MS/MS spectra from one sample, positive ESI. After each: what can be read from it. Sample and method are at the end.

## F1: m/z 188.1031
71.0495 (1.000) = C4H7O+; 87.0442 (0.720) = C4H7O2+; 188.1043 (0.552) = C7H14N3O3+ (precursor); 115.0391 (0.486) = C5H7O3+; 128.0707 (0.391) = C6H10NO2+; 146.0813 (0.389) = C6H12NO3+; 142.0865 (0.240); 117.0551 (0.239) = C5H9O3+; 170.0636 (0.237); 57.0453 (0.219) = C2H5N2+; 70.0655 (0.112) = C4H8N+; 69.0340 (0.109) = C4H5O+; 114.0374 (0.108); 86.0602 (0.105) = C4H8NO+; 100.0757 (0.101) = C5H10NO+; 159.0768 (0.100) = C6H11N2O3+; 170.1183 (0.073); 132.0655 (0.073) = C5H10NO3+; 146.0606 (0.070); 142.1234 (0.069); 131.0815 (0.068) = C5H11N2O2+; 84.0446 (0.063) = C4H6NO+; 155.0825 (0.057); 84.0814 (0.055) = C5H10N+; 65.9224 (0.053); 62.9855 (0.053); 58.0654 (0.050) = C3H8N+; 80.9572 (0.050)
What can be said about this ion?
Ion C7H14N3O3+, likely [M+H]+ of C7H13N3O3; structure open. Estimated probability 0.82. It comes off at 0.5 min.

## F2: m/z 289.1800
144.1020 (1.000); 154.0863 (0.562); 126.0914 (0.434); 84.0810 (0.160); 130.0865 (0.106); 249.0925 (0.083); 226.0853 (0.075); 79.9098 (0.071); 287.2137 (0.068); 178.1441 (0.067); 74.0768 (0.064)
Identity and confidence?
Small ions: 126.0914 C7H12NO+, 84.0810 C5H10N+. Often a marker: 84.0810 (lysine or pipecolate immonium); isomers are possible. It comes off at 0.5 min.

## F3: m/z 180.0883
180.0883 (1.000) = C7H10N5O+ (precursor); 134.0967 (0.194); 149.0460 (0.105) = C6H5N4O+; 151.0617 (0.090) = C6H7N4O+; 135.0668 (0.080) = C6H7N4+; 125.0349 (0.077); 162.0560 (0.071); 139.0616 (0.048) = C5H7N4O+; 152.0935 (0.037) = C6H10N5+; 163.0613 (0.037) = C7H7N4O+; 152.0709 (0.034); 108.0446 (0.034); 138.0651 (0.028); 174.9846 (0.028); 152.0572 (0.027) = C5H6N5O+; 124.0502 (0.027) = C5H6N3O+; 165.0646 (0.026) = C6H7N5O+•; 108.0814 (0.024); 138.0543 (0.023) = C5H6N4O+•; 92.0861 (0.019); 134.0607 (0.019); 133.0362 (0.018); 83.0604 (0.016) = C4H7N2+
Identity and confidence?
The ion is C7H10N5O+. Estimated probability 0.96. It comes off at 0.6 min.

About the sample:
Sample origin: Mus musculus
Acquired on: Q Exactive
Study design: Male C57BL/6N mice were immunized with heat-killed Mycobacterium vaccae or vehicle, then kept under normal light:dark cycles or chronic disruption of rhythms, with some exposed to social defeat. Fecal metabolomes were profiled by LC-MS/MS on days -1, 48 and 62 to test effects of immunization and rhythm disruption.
This injection: treatment: vehicle (borate-buffered saline); time: day 62; setting: chronic disruption of rhythms; strain: C57BL/6N; method: C18 reverse phase, positive mode, Q Exactive; material: feces; social defeat: SD; latitude and longitude as deposited: 40.10 N, 107.25 W
Study: ONR Primary - Stool
